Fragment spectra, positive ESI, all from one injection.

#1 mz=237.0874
strong (>30%): 146.060 [C9H8NO+]
medium (5-30%): 147.063 194.118
weak (<5%): 75.924 112.887 153.139 176.107 219.077
Best ion formula, uncertain: C11H13N2O4+. This spectrum alone may not be enough to confirm it. Confidence 0.70. Eluted at 4.4 min.

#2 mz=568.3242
strong (>30%): 104.107 [C5H14NO+] 184.073 [C5H15NO4P+]
medium (5-30%): 86.097 [C5H12N+] 131.881 269.146 373.169 484.000 568.323 [precursor]
weak (<5%): 105.110 134.948 [C2O5P+] 372.388 550.314 [C26H49NO9P+]
A weak lead: PC 18:1;O2, C26H50NO10P, [M+H]+. Confidence 0.81. Eluted at 5.5 min.

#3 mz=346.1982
strong (>30%): 86.096 [C5H12N+]
medium (5-30%): 118.087 [C5H12NO2+] 183.113 [C9H15N2O2+] 201.123 [C9H17N2O3+] 209.129 [C11H17N2O2+] 229.119 [C10H17N2O4+] 233.113 [C9H17N2O5+]
weak (<5%): 114.988 119.015 222.939
[M+H]+ of C15H27N3O6; a weak lead is Leu-Asp-Val, CC(C)CC(N)C(=O)NC(CC(=O)O)C(=O)NC(C(=O)O)C(C)C or something close to it. Confidence 0.51. Eluted at 5.2 min.
Structure candidates for C15H27N3O6 [M+H]+, most likely first: Leu-Asp-Val, CC(C)CC(N)C(=O)NC(CC(=O)O)C(=O)NC(C(=O)O)C(C)C, p=0.22; Ile-Asp-Val, CCC(C)C(N)C(=O)NC(CC(=O)O)C(=O)NC(C(=O)O)C(C)C, p=0.04; not listed, p=0.74

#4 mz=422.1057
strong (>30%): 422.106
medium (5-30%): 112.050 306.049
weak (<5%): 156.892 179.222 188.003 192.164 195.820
Best ion formula, uncertain: C14H25KNO11+. Another ion of the same compound would help confirm this. Eluted at 4.8 min.

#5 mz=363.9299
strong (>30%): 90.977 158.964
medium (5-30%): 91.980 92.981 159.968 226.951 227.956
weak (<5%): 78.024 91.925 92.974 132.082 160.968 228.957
Likely inorganic or metal-containing ion. Confidence 0.80. Eluted at 4.6 min.

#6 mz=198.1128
strong (>30%): 100.076 [C5H10NO+] 121.101 [C9H13+] 123.080 [C8H11O+] 138.091 [C8H12NO+] 152.107 [C9H14NO+] 153.102 180.101 [C10H14NO2+] 181.097 198.112 [precursor]
medium (5-30%): 98.096 [C6H12N+] 99.080 [C6H11O+] 101.060 [C5H9O2+] 122.096 [C8H12N+] 124.084 125.071 137.084 141.091 [C8H13O2+] 155.057 181.122
weak (<5%): 83.086 [C6H11+]
C10H16NO3+; most likely C10H15NO3 as [M+H]+. No structure assigned. Confidence 0.73. Eluted at 0.9 min.
Structure candidates for C10H15NO3 [M+H]+, most likely first: 1,6-octadienoylglycine, CC=CCCCC(C=O)=NCC(=O)O, p=0.09; not listed, p=0.91

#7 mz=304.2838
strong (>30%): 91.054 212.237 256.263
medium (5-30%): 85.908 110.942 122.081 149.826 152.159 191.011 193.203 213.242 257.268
Tentative formulas, best first: C17H38NO3+ 0.50. Low-mass fragments fit 122.081 C4H12NO3+, 91.054 C7H7+. Often a marker: 91.054 (benzyl or tropylium); isomers are possible. Eluted at 3.8 min.

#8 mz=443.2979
strong (>30%): 84.081 [C5H10N+] 129.102 [C6H13N2O+] 152.056 [C5H6N5O+] 244.165 [C11H22N3O3+] 443.297 [precursor]
medium (5-30%): 112.926 130.086 [C6H12NO2+] 147.113 [C6H15N2O2+] 187.108 [C8H15N2O3+] 226.155 [C11H20N3O2+] 245.167 255.206 [C14H27N2O2+]
[M+H]+ of C20H38N6O5; a weak lead is CC(NC(=O)C(N)CCCCN)C(=O)N1CCCC1C(=O)NC(CCCCN)C(=O)O or something close to it. Class: Polypeptides. Confidence 0.58. Eluted at 7.6 min.
Structure candidates for C20H38N6O5 [M+H]+, most likely first: CC(NC(=O)C(N)CCCCN)C(=O)N1CCCC1C(=O)NC(CCCCN)C(=O)O, p=0.58; not listed, p=0.42

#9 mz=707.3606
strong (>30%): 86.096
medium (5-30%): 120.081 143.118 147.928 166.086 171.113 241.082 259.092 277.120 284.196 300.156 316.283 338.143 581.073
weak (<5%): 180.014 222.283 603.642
Low-mass fragments fit 143.118 C7H15N2O+, 120.081 C8H10N+, 86.096 C5H12N+. Often a marker: 120.081 (phenylalanine immonium), 86.096 (leucine or isoleucine immonium); isomers are possible. Eluted at 4.9 min.

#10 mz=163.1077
strong (>30%): 102.055 [C4H8NO2+] 163.108 [precursor]
medium (5-30%): 84.045 [C4H6NO+] 85.048 145.097 [C6H13N2O2+] 159.948
C6H15N2O3+; most likely C6H14N2O3 as [M+H]+. No structure assigned. Confidence 0.78. Eluted at 9.5 min.
Structure candidates for C6H14N2O3 [M+H]+, most likely first: NCCOC(=O)CC(O)CN (in silico), p=0.13; 2-amino-4-(2-amino-ethoxy)-butyric acid, NCCOCCC(N)C(=O)O, p=0.08; not listed, p=0.79

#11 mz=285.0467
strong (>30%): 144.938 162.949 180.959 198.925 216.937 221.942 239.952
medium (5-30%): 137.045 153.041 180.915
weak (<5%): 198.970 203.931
Likely inorganic or metal-containing ion. Confidence 0.80. Eluted at 2.4 min.

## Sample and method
Sample origin: Homo sapiens
Instrument: Q Exactive
Clinical group: cystic fibrosis
Treatment: tobramycin
Material: sputum
Extract: methanol, then water/methanol 4:1
Method: HILIC positive DDA Q Exactive
Study: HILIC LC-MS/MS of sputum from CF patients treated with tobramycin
